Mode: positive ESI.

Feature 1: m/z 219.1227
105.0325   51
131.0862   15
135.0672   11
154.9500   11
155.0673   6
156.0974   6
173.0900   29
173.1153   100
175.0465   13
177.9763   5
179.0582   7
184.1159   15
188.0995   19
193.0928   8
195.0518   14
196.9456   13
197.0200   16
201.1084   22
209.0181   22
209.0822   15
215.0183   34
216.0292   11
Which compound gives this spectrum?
Composition C10H19O5+; not identified further. This scan alone may not settle the call. It comes off at 171 s.

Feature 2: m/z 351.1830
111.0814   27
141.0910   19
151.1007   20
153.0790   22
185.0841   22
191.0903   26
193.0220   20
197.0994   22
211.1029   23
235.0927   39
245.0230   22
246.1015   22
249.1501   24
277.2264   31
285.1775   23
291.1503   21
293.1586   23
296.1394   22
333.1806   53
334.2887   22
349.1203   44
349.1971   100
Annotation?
No confident match or formula. It comes off at 206 s.

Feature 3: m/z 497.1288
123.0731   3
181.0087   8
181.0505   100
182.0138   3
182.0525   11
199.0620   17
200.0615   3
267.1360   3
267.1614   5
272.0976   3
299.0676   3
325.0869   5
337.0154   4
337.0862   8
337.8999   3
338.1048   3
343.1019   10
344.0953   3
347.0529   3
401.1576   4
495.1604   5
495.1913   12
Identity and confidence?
Best ion formula, uncertain: C22H25O13+. It comes off at 176 s.
Ranked candidates for C22H24O13 [M+H]+: COc1cc(C(=O)OCC2OC(Oc3ccc(O)c(C(=O)O)c3)C(O)C(O)C2O)cc(OC)c1O: 0.07; COc1cc(C(=O)OCC2OC(Oc3cc(C(=O)O)ccc3O)C(O)C(O)C2O)cc(OC)c1O: 0.04; none of these: 0.89
Peaks: 181.0505: C9H9O4+; 199.0620: C9H11O5+; 337.0154: C14H9O10+; 343.1019: C15H19O9+

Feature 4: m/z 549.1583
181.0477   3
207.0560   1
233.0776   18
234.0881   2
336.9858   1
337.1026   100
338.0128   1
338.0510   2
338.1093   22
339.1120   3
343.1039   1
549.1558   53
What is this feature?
Best ion formula, uncertain: C24H30NaO13+. This ion alone may not settle the call. It comes off at 196 s.
Peaks: 233.0776: C11H14NaO4+; 337.1026: C18H18NaO5+; 549.1558: C24H30NaO13+ precursor

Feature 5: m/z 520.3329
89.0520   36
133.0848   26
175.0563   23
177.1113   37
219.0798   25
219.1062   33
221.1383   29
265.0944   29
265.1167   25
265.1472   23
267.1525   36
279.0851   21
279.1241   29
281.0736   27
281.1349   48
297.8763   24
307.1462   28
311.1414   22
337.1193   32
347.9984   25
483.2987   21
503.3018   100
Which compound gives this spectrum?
Best ion formula, uncertain: C22H50NO12+. This scan alone may not settle the call. It comes off at 167 s.

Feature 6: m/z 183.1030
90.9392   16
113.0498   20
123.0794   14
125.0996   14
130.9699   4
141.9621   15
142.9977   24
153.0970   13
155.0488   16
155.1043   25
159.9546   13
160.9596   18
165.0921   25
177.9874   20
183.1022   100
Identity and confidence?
Best ion formula, uncertain: C10H15O3+. This scan alone may not settle the call. It comes off at 149 s.

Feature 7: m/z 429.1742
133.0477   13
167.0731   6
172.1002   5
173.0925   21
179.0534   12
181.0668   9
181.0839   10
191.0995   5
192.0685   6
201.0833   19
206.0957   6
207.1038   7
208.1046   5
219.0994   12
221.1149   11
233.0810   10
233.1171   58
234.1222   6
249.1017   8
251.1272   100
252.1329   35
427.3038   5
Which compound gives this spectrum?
Tentative formulas, best first: C21H25N4O6+ 0.08. It comes off at 162 s.

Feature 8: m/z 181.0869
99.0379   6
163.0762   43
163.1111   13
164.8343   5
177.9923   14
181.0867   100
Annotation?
Ion C10H13O3+, likely [M+H]+ of C10H12O3; structure open. This scan alone may not settle the call. It comes off at 134 s.
Ranked candidates for C10H12O3 [M+H]+: 1-hydroxyadamantane-2,6-dione, O=C1C2CC3CC1CC(O)(C2)C3=O: 0.09; O=C1CC2CC2(C2=CCCCO2)O1: 0.03; 1-(2-ethyl-4,6-dihydroxyphenyl)ethanone, CCc1cc(O)cc(O)c1C(C)=O: 0.03; none of these: 0.85
Peaks: 163.0762: C10H11O2+ (H2O lost); 181.0867: C10H13O3+ precursor

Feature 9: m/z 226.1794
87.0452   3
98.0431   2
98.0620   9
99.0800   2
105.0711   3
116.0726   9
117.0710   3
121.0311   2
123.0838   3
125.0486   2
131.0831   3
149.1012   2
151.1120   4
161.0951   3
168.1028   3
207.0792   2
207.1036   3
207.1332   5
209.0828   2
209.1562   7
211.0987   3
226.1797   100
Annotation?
Best ion formula, uncertain: C13H24NO2+. It comes off at 166 s.

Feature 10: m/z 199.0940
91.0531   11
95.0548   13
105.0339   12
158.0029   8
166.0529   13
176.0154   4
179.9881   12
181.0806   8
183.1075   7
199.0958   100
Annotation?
Best ion formula, uncertain: C10H15O4+. This scan alone may not settle the call. It comes off at 113 s.

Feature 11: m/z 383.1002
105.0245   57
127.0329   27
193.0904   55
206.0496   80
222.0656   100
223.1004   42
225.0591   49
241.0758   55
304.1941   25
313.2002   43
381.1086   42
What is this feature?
Tentative formulas, best first: C15H19N4O6S+ 0.15. It comes off at 101 s.

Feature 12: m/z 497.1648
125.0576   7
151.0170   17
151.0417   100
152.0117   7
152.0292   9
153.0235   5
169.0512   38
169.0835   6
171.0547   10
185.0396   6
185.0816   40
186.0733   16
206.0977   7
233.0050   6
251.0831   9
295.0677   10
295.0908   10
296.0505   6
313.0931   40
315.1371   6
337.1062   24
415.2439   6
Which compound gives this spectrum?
Composition C23H29O12+; not identified further. This scan alone may not settle the call. It comes off at 165 s.
Peaks: 169.0512: C8H9O4+; 185.0816: C9H13O4+; 251.0831: C20H11+; 295.0677: C10H15O10+; 313.0931: C14H17O8+; 315.1371: C22H19O2+; 337.1062: C20H17O5+

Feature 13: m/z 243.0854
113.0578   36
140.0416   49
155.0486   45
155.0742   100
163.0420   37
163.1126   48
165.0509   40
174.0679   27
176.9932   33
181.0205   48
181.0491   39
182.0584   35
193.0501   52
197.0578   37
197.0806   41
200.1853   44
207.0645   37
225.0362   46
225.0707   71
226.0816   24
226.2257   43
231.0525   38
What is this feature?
Precursor loses 2 H2O to 207.0645, CH2O2 to 197.0806. It comes off at 107 s.

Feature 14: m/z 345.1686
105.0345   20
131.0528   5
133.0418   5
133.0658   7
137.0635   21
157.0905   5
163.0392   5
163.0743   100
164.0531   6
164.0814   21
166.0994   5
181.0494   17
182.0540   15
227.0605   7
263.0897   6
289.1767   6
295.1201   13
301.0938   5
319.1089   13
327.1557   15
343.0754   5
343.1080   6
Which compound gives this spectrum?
Ion C20H25O5+, likely [M+H]+ of C20H24O5; structure open. It comes off at 179 s.
Peaks: 105.0345: C7H5O+; 133.0658: C9H9O+; 163.0392: C9H7O3+; 163.0743: C10H11O2+; 181.0494: C9H9O4+; 263.0897: C14H15O5+ (C6H10 lost); 289.1767: C18H25O3+ (C2O2 lost); 327.1557: C20H23O4+ (H2O lost)

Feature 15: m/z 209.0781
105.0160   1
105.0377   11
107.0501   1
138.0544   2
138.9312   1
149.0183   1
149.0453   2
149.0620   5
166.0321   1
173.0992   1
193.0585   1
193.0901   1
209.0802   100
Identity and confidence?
Best ion formula, uncertain: C11H13O4+. This scan alone may not settle the call. It comes off at 133 s.

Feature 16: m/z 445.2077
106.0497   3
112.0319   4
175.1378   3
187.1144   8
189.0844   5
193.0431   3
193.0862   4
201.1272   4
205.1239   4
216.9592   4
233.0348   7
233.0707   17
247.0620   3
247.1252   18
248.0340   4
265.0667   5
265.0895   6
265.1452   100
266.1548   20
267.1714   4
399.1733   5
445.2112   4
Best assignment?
Ion C21H33O10+, likely [M+H]+ of C21H32O10; structure open. This scan alone may not settle the call. It comes off at 151 s.
Ranked candidates for C21H32O10 [M+H]+: dihydrophaseic acid 4-O-glucoside, CC(C=CC1(O)C2(C)COC1(C)CC(OC1OC(CO)C(O)C(O)C1O)C2)=CC(=O)O: 0.15; none of these: 0.85
Peaks: 201.1272: C14H17O+; 205.1239: C13H17O2+; 265.0895: C10H17O8+; 265.1452: C15H21O4+; 267.1714: C19H23O+; 445.2112: C21H33O10+ precursor

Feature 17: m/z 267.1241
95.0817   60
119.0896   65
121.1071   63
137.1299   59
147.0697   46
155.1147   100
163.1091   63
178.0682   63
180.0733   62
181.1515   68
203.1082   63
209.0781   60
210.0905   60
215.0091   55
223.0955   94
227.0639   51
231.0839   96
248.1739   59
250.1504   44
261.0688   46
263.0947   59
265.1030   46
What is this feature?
Precursor loses CH2O2 + H2O to 203.1082. It comes off at 207 s.

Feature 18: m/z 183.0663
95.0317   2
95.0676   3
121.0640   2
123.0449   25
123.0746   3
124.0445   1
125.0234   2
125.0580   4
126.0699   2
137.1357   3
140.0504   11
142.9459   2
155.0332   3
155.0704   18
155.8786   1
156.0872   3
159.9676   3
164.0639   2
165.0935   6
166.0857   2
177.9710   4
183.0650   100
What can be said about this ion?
Ion C9H11O4+, likely [M+H]+ of C9H10O4; structure open. It comes off at 157 s.
Peaks: 121.0640: C8H9O+ (CH2O3 lost); 123.0449: C7H7O2+ (C2H4O2 lost); 125.0234: C6H5O3+ (C3H6O lost); 125.0580: C7H9O2+ (C2H2O2 lost); 155.0332: C7H7O4+ (C2H4 lost); 155.0704: C8H11O3+ (CO lost); 183.0650: C9H11O4+ precursor

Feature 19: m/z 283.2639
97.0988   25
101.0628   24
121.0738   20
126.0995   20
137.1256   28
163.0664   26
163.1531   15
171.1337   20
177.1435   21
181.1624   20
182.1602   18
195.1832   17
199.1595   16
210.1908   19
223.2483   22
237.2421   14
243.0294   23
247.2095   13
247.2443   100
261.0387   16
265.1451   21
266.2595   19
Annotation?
Best ion formula, uncertain: C18H35O2+. Some main peaks are unassigned, so the spectrum may be mixed. It comes off at 57 s.

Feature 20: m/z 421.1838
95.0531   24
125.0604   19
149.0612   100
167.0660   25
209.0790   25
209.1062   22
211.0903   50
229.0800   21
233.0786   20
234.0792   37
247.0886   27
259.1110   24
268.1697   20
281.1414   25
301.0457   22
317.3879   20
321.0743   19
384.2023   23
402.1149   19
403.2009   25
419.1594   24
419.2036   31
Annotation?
Composition C22H29O8+; not identified further. This scan alone may not settle the call. Some main peaks are unassigned, so the spectrum may be mixed. It comes off at 198 s.

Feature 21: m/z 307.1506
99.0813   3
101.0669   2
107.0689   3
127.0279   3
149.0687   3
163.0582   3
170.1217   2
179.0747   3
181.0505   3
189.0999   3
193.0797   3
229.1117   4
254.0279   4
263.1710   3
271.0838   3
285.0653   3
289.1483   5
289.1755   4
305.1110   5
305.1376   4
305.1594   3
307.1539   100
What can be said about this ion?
Best ion formula, uncertain: C15H24NaO5+. This ion alone may not settle the call. It comes off at 189 s.

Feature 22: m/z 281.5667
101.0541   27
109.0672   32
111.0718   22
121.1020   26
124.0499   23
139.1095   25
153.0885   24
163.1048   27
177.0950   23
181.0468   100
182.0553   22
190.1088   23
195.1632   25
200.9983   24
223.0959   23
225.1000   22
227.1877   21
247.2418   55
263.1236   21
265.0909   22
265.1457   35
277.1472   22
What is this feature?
No confident match or formula. It comes off at 174 s.

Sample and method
Source given for the study: environmental samples
MS platform: maXis
Sample: treatment: cadaver decomposition; setting: semi-arid steppe facility; method: reverse phase C18, positive ESI, maXis II; material: soil swab near human cadaver
Dataset: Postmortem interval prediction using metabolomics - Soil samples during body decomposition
